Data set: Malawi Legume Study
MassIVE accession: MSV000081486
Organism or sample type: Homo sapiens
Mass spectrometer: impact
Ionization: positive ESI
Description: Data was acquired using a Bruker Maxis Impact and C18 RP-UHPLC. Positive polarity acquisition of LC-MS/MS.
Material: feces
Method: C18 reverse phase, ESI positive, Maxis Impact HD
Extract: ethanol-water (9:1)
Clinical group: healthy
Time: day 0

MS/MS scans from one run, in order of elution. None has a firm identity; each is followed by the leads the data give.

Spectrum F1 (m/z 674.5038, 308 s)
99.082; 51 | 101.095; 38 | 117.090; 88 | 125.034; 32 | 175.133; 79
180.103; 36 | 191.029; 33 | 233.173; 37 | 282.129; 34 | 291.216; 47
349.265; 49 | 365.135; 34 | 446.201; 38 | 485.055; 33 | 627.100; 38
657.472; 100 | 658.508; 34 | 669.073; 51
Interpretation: Tentative composition C33H72NO12+. This scan alone may not settle the call.

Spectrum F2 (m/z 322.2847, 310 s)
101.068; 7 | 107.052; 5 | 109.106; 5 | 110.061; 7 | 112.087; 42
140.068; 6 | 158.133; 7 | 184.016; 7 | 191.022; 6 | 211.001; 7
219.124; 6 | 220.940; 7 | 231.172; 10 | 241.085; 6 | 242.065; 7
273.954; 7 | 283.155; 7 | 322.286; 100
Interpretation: Ion formula C19H36N3O+; adduct and structure open. This scan alone may not settle the call.

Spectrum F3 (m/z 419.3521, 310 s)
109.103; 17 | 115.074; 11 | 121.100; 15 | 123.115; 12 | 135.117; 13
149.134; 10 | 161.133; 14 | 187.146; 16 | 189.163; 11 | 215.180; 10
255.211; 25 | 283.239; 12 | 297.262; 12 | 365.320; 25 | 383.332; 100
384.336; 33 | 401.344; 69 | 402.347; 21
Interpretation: Losses from the precursor: 2 H2O to 383.332, 3 H2O to 365.320. Ion formula C27H47O3+; adduct and structure open.

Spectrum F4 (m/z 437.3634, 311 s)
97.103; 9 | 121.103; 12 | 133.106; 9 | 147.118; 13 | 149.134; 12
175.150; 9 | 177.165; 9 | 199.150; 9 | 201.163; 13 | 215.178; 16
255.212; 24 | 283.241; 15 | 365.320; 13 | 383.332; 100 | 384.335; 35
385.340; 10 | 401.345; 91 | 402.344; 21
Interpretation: Losses from the precursor: 3 H2O to 383.332. Ion formula C27H49O4+; adduct and structure open. This scan alone may not settle the call.

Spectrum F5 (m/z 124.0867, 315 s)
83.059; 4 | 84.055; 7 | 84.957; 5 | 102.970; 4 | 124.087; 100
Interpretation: Ion formula C6H10N3+; adduct and structure open.

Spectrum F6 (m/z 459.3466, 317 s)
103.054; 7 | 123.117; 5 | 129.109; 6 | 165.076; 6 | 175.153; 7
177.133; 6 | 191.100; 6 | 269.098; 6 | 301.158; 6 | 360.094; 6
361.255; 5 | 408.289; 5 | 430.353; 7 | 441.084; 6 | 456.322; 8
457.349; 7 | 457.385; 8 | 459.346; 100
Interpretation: Tentative composition C29H47O4+.

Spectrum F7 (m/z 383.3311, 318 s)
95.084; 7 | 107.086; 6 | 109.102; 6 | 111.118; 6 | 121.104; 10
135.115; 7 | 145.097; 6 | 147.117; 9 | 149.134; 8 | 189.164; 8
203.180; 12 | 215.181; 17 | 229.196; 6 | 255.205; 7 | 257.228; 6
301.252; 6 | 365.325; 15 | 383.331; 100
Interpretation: Ion formula C27H43O+; adduct and structure open.

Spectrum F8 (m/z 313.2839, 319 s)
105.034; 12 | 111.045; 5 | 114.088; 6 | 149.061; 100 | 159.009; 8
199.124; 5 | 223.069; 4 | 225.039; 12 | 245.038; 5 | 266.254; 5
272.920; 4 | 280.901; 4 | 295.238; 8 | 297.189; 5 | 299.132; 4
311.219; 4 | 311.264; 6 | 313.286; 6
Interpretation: Ion formula C18H37N2O2+; adduct and structure open. This scan alone may not settle the call.

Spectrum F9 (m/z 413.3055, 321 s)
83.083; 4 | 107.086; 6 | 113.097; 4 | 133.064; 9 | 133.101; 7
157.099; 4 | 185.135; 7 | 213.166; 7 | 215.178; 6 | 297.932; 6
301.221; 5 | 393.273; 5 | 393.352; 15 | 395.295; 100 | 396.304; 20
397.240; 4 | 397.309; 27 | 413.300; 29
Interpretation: Losses from the precursor: H2O to 395.295. Likely formula C27H40O3 ([M+H]+, ion C27H41O3+). Class: Steroids and steroid derivatives. Confidence 0.80.

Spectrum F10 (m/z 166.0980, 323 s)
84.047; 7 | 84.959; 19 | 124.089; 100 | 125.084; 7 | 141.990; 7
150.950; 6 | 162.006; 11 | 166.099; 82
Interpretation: Ranked ion formulas (unconfirmed): C8H12N3O+ 0.08. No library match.

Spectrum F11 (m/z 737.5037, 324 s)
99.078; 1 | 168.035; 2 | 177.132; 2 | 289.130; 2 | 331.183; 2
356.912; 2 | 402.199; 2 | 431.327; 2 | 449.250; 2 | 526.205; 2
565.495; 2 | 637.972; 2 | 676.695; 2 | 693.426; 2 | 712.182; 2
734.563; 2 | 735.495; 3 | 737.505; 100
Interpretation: Tentative composition C36H74NaO13+. This ion alone may not settle the call.

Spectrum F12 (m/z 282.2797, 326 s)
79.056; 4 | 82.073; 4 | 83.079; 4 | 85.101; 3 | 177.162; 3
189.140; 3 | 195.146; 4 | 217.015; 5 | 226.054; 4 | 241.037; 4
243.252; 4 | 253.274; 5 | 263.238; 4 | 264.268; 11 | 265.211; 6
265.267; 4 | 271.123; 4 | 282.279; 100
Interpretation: Losses from the precursor: H2O to 264.268. Ion formula C18H36NO+; adduct and structure open.

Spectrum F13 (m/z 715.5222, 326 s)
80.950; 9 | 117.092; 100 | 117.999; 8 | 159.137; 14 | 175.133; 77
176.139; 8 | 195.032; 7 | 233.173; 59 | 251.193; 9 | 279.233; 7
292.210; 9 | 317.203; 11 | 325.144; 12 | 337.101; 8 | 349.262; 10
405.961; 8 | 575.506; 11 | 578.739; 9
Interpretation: [M+H]+ of C36H74O13; best candidate, uncertain: PPG (12), CC(O)COC(C)COC(C)COC(C)COC(C)COC(C)COC(C)COC(C)COC(C)COC(C)COC(C)COC(C)CO. Class: Organooxygen compounds. This scan alone may not settle the call. Confidence 0.59.
Possible structures for C36H74O13 [M+H]+ (probability): PPG (12), CC(O)COC(C)COC(C)COC(C)COC(C)COC(C)COC(C)COC(C)COC(C)COC(C)COC(C)COC(C)CO (59%); not listed (41%)

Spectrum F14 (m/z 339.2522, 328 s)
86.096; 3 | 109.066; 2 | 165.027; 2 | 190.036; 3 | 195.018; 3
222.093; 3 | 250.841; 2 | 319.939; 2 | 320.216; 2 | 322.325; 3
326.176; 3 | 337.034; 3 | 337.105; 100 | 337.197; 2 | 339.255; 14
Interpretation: Tentative composition C18H36NaO4+. This scan alone may not settle the call. Some main peaks are unassigned, so the spectrum may be mixed.

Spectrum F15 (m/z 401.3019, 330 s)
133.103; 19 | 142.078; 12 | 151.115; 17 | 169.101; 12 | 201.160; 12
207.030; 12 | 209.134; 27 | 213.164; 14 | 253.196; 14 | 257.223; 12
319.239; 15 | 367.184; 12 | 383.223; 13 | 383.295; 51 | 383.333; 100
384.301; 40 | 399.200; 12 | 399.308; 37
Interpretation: By mass alone: 169.101 C13H13+. No confident formula. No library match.

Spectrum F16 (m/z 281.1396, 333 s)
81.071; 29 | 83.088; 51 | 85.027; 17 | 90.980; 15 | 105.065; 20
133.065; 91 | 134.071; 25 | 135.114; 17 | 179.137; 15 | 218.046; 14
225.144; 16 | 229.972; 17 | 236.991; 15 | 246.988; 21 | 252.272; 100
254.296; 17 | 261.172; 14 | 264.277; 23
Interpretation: Ion formula C15H21O5+; adduct and structure open. This scan alone may not settle the call. Some main peaks are unassigned, so the spectrum may be mixed.

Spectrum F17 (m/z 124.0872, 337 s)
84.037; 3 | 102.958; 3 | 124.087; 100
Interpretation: Tentative composition C6H10N3+. This scan alone may not settle the call.

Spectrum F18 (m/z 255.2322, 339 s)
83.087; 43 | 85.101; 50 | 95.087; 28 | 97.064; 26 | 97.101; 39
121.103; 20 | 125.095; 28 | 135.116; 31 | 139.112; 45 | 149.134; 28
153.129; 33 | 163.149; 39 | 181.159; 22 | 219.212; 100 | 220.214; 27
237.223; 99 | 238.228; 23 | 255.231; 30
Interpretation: Losses from the precursor: H2O to 237.223, 2 H2O to 219.212. Ion formula C16H31O2+; adduct and structure open. This scan alone may not settle the call. Confidence 0.98.

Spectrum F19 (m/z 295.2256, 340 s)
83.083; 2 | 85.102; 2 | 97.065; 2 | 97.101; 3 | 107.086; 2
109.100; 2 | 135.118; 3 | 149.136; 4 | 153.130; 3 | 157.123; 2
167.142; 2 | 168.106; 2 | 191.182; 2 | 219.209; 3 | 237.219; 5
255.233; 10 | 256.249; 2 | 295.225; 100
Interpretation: By mass alone: 157.123 C9H17O2+, 97.101 C7H13+, 85.102 C6H13+. No confident formula. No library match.

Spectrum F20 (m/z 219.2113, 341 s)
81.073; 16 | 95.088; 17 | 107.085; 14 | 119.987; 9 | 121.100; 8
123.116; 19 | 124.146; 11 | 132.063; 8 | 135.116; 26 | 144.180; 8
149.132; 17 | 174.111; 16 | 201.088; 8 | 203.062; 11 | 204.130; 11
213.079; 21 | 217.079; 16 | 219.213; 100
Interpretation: Losses from the precursor: C2H5NO2 to 144.180. By mass alone: 149.132 C11H17+. No confident formula. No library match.

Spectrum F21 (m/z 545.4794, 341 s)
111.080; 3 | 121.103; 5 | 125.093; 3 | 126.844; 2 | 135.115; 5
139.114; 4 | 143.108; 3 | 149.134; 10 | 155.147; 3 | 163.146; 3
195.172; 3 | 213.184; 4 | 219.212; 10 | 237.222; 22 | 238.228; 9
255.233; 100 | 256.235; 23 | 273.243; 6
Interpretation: Tentative composition C32H65O6+. This scan alone may not settle the call. Confidence 0.76.

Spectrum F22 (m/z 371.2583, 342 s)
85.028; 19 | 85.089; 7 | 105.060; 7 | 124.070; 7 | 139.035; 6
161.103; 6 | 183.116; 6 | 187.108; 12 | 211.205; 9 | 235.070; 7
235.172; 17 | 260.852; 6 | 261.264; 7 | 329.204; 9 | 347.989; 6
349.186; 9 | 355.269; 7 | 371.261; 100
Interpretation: Tentative composition C24H35O3+.

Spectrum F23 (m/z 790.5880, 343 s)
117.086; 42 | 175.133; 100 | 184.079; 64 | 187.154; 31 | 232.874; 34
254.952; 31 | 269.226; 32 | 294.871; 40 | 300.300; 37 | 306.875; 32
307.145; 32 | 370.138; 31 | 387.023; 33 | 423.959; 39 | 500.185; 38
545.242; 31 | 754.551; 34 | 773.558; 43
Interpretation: Tentative composition C39H84NO14+. This ion alone may not settle the call.

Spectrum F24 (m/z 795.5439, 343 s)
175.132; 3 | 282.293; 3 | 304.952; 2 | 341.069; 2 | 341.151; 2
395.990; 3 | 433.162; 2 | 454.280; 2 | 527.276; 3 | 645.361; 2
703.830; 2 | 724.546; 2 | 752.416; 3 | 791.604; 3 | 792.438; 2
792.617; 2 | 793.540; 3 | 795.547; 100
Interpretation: Ion formula C39H80NaO14+; adduct and structure open. This ion alone may not settle the call.

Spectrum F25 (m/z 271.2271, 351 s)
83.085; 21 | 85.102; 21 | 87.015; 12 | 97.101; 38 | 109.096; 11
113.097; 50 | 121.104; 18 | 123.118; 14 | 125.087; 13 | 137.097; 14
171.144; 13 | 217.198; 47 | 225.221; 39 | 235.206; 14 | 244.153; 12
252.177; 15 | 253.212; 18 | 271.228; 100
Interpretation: Losses from the precursor: 2 H2O to 235.206, CH2O2 to 225.221. Ion formula C16H31O3+; adduct and structure open.
